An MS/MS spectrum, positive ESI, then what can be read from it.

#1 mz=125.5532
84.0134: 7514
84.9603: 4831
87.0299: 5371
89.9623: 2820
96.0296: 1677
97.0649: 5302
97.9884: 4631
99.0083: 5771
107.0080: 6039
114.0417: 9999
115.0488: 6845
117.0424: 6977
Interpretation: No annotation. tR 0.8 min.

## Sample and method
Source: Homo sapiens
Instrument: maXis
Method: C18 reverse phase, ESI positive, maXis
Extract: ethanol-water 1:1
Material: facial skin swab
Clinical group: healthy
Title: Shiseido skin samples
MassIVE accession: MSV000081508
